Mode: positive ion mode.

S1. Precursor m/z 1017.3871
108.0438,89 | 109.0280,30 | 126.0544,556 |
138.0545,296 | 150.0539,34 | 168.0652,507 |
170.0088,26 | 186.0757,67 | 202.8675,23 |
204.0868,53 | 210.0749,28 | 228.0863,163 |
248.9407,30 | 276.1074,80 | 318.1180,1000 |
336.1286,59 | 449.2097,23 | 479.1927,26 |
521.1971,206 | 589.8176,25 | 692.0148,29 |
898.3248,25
Best ion formula, uncertain: C40H65N4O26+. Confidence 0.82. Retention 2.1 min.
Annotated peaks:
- 336.1286 = C13H22NO9+
- 318.1180 = C13H20NO8+
- 276.1074 = C11H18NO7+
- 228.0863 = C10H14NO5+
- 204.0868 = C8H14NO5+
- 186.0757 = C8H12NO4+
- 168.0652 = C8H10NO3+
- 138.0545 = C7H8NO2+
- 126.0544 = C6H8NO2+
- 108.0438 = C6H6NO+

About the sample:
Source: Amycolatopsis japonicum
Instrument: Orbitrap ID-X
Preparation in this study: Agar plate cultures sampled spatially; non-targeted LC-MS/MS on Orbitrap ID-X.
Setting: agar plate
Genotype: EDDS gene deletion mutant
Project: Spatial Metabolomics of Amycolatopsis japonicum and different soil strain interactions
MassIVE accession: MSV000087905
